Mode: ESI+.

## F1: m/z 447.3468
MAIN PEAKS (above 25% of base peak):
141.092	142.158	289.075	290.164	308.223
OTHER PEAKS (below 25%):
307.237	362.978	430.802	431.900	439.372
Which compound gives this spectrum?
Ion formula probably C28H47O4+. Some main peaks are unassigned, so the spectrum may be mixed. Retention time: 509 s.

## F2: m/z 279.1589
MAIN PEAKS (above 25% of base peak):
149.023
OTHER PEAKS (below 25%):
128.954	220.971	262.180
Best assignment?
C16H23O4+; most likely C16H22O4 as [M+H]+. No structure assigned. This scan alone may not settle the call. Retention time: 510 s.
Structure candidates for C16H22O4 [M+H]+, most likely first: Diisobutyl phthalate, CC(C)COC(=O)c1ccccc1C(=O)OCC(C)C 0.30; Dibutyl phthalate, CCCCOC(=O)c1ccccc1C(=O)OCCCC 0.05; Octyl hydrogen phthalate, CCCCCCCCOC(=O)c1ccccc1C(=O)O 0.05; something else 0.60
Peaks: 149.023: C8H5O3+

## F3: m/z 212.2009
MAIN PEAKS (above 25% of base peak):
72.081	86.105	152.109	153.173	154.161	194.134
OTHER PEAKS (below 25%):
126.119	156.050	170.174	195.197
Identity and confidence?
Ion formula probably C13H26NO+. This scan alone may not settle the call. Some main peaks are unassigned, so the spectrum may be mixed. Retention time: 516 s.

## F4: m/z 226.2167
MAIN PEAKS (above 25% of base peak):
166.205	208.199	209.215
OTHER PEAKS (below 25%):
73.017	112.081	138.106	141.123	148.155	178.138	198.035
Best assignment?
Ion formula probably C14H28NO+. This scan alone may not settle the call. Some main peaks are unassigned, so the spectrum may be mixed. Retention time: 519 s.

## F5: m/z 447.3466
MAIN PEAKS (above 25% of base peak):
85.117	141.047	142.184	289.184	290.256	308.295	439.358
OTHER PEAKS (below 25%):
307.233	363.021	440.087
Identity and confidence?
Ion formula probably C28H47O4+. Some main peaks are unassigned, so the spectrum may be mixed. Retention time: 521 s.

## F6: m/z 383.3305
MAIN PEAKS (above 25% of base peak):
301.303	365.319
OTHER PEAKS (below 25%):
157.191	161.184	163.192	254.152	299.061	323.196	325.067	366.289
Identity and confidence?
Ion formula probably C27H43O+. Retention time: 535 s.

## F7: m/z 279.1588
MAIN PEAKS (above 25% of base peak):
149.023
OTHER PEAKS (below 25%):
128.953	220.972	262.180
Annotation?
C16H23O4+; most likely C16H22O4 as [M+H]+. No structure assigned. Class: Benzene and substituted derivatives. This scan alone may not settle the call. Retention time: 536 s.
Structure candidates for C16H22O4 [M+H]+, most likely first: Dibutyl phthalate, CCCCOC(=O)c1ccccc1C(=O)OCCCC 0.22; Diisobutyl phthalate, CC(C)COC(=O)c1ccccc1C(=O)OCC(C)C 0.06; Octyl hydrogen phthalate, CCCCCCCCOC(=O)c1ccccc1C(=O)O 0.05; something else 0.67
Peaks: 149.023: C8H5O3+

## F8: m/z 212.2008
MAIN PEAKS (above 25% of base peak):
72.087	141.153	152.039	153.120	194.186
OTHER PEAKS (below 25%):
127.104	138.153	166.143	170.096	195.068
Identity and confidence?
Ion formula probably C13H26NO+. This scan alone may not settle the call. Some main peaks are unassigned, so the spectrum may be mixed. Retention time: 540 s.

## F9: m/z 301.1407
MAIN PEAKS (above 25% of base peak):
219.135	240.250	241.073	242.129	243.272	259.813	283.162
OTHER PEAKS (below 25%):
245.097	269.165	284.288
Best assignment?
Ion formula probably C16H22NaO4+. This scan alone may not settle the call. Some main peaks are unassigned, so the spectrum may be mixed. Retention time: 544 s.

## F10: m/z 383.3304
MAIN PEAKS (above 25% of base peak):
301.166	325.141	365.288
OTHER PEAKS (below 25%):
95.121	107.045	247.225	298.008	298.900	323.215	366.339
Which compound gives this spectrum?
Ion formula probably C27H43O+. This scan alone may not settle the call. Some main peaks are unassigned, so the spectrum may be mixed. Retention time: 548 s.

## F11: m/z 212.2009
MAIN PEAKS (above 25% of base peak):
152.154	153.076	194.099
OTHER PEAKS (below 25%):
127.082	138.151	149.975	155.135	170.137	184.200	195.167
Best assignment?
Ion formula probably C13H26NO+. This scan alone may not settle the call. Some main peaks are unassigned, so the spectrum may be mixed. Retention time: 554 s.

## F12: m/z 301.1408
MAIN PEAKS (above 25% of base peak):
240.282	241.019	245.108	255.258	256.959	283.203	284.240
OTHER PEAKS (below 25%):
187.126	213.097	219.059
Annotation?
Ion formula probably C16H22NaO4+. This scan alone may not settle the call. Some main peaks are unassigned, so the spectrum may be mixed. Retention time: 556 s.

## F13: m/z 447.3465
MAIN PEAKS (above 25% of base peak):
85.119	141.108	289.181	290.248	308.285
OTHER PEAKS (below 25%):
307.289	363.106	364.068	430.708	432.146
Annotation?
Ion formula probably C28H47O4+. Some main peaks are unassigned, so the spectrum may be mixed. Retention time: 558 s.

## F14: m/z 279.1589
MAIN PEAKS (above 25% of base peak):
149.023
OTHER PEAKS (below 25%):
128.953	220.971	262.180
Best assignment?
C16H23O4+; most likely C16H22O4 as [M+H]+. No structure assigned. Class: Benzene and substituted derivatives. Retention time: 561 s.
Structure candidates for C16H22O4 [M+H]+, most likely first: Dibutyl phthalate, CCCCOC(=O)c1ccccc1C(=O)OCCCC 0.30; Diisobutyl phthalate, CC(C)COC(=O)c1ccccc1C(=O)OCC(C)C 0.11; MEHP, CCCCC(CC)COC(=O)c1ccccc1C(=O)O 0.07; Octyl hydrogen phthalate, CCCCCCCCOC(=O)c1ccccc1C(=O)O 0.05; something else 0.47
Peaks: 149.023: C8H5O3+

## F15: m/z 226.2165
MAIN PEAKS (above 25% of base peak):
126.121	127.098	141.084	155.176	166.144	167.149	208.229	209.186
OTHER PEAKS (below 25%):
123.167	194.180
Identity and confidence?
Ion formula probably C14H28NO+. Some main peaks are unassigned, so the spectrum may be mixed. Retention time: 571 s.

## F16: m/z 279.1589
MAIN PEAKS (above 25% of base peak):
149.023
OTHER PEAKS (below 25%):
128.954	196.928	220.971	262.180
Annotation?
C16H23O4+; most likely C16H22O4 as [M+H]+. No structure assigned. This scan alone may not settle the call. Retention time: 574 s.
Structure candidates for C16H22O4 [M+H]+, most likely first: Diisobutyl phthalate, CC(C)COC(=O)c1ccccc1C(=O)OCC(C)C 0.27; Dibutyl phthalate, CCCCOC(=O)c1ccccc1C(=O)OCCCC 0.05; Octyl hydrogen phthalate, CCCCCCCCOC(=O)c1ccccc1C(=O)O 0.05; something else 0.63
Peaks: 149.023: C8H5O3+

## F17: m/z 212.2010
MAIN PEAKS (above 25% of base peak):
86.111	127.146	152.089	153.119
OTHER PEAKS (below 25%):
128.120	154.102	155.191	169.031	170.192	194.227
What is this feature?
Ion formula probably C13H26NO+. Some main peaks are unassigned, so the spectrum may be mixed. Retention time: 580 s.

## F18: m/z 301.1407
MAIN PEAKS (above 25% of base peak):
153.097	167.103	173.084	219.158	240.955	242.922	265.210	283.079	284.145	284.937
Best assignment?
Ion formula probably C16H22NaO4+. This scan alone may not settle the call. Some main peaks are unassigned, so the spectrum may be mixed. Retention time: 582 s.

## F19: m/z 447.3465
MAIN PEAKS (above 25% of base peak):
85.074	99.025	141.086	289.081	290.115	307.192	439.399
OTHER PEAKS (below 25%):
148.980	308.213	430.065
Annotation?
Ion formula probably C28H47O4+. Some main peaks are unassigned, so the spectrum may be mixed. Retention time: 585 s.

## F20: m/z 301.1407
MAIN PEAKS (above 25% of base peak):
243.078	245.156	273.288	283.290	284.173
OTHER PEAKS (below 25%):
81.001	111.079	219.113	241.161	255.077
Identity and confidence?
Ion formula probably C16H22NaO4+. This scan alone may not settle the call. Some main peaks are unassigned, so the spectrum may be mixed. Retention time: 595 s.

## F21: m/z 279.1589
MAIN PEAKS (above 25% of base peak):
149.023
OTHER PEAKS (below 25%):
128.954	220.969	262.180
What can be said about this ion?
C16H23O4+; most likely C16H22O4 as [M+H]+. No structure assigned. This scan alone may not settle the call. Retention time: 600 s.
Structure candidates for C16H22O4 [M+H]+, most likely first: Diisobutyl phthalate, CC(C)COC(=O)c1ccccc1C(=O)OCC(C)C 0.23; Dibutyl phthalate, CCCCOC(=O)c1ccccc1C(=O)OCCCC 0.06; Octyl hydrogen phthalate, CCCCCCCCOC(=O)c1ccccc1C(=O)O 0.05; something else 0.66
Peaks: 149.023: C8H5O3+

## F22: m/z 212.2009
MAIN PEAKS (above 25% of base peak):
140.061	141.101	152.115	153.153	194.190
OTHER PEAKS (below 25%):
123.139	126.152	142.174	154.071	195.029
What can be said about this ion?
Ion formula probably C13H26NO+. This scan alone may not settle the call. Some main peaks are unassigned, so the spectrum may be mixed. Retention time: 604 s.

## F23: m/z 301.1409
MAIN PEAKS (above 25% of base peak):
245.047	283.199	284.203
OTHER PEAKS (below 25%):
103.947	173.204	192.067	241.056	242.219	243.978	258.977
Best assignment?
Ion formula C16H22NaO4+; adduct and structure open. Another ion of the same compound would help confirm this. Some main peaks are unassigned, so the spectrum may be mixed. Retention time: 608 s.

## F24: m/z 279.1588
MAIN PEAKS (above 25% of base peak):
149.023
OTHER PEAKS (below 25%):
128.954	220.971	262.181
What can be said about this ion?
C16H23O4+; most likely C16H22O4 as [M+H]+. No structure assigned. Retention time: 613 s.
Structure candidates for C16H22O4 [M+H]+, most likely first: Dibutyl phthalate, CCCCOC(=O)c1ccccc1C(=O)OCCCC 0.30; Diisobutyl phthalate, CC(C)COC(=O)c1ccccc1C(=O)OCC(C)C 0.11; MEHP, CCCCC(CC)COC(=O)c1ccccc1C(=O)O 0.07; Octyl hydrogen phthalate, CCCCCCCCOC(=O)c1ccccc1C(=O)O 0.05; something else 0.47
Peaks: 149.023: C8H5O3+

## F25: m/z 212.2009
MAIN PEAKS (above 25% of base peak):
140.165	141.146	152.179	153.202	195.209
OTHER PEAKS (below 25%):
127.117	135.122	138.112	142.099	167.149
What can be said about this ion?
Ion formula probably C13H26NO+. This scan alone may not settle the call. Some main peaks are unassigned, so the spectrum may be mixed. Retention time: 622 s.

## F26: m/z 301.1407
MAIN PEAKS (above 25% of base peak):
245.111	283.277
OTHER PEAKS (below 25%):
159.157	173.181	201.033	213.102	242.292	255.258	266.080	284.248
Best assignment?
Ion formula C16H22NaO4+; adduct and structure open. Another ion of the same compound would help confirm this. Some main peaks are unassigned, so the spectrum may be mixed. Retention time: 634 s.

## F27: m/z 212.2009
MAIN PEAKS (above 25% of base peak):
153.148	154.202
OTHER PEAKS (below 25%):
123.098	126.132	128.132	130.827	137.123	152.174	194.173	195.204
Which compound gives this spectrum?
Ion formula probably C13H26NO+. This scan alone may not settle the call. Some main peaks are unassigned, so the spectrum may be mixed. Retention time: 635 s.

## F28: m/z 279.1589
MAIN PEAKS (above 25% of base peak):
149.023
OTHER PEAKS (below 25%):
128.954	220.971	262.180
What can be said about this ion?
C16H23O4+; most likely C16H22O4 as [M+H]+. No structure assigned. Retention time: 638 s.
Structure candidates for C16H22O4 [M+H]+, most likely first: Dibutyl phthalate, CCCCOC(=O)c1ccccc1C(=O)OCCCC 0.30; Diisobutyl phthalate, CC(C)COC(=O)c1ccccc1C(=O)OCC(C)C 0.11; MEHP, CCCCC(CC)COC(=O)c1ccccc1C(=O)O 0.07; Octyl hydrogen phthalate, CCCCCCCCOC(=O)c1ccccc1C(=O)O 0.05; something else 0.47
Peaks: 149.023: C8H5O3+

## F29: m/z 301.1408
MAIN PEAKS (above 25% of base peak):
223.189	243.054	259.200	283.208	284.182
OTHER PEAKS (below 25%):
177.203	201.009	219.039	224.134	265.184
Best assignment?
Ion formula probably C16H22NaO4+. This scan alone may not settle the call. Some main peaks are unassigned, so the spectrum may be mixed. Retention time: 646 s.

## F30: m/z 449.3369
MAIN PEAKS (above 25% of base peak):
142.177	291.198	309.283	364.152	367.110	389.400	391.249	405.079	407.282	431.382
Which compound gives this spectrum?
Ion formula probably C26H45N2O4+. This scan alone may not settle the call. Some main peaks are unassigned, so the spectrum may be mixed. Retention time: 659 s.

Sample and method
Acquired on: LTQ Velos ETD
Study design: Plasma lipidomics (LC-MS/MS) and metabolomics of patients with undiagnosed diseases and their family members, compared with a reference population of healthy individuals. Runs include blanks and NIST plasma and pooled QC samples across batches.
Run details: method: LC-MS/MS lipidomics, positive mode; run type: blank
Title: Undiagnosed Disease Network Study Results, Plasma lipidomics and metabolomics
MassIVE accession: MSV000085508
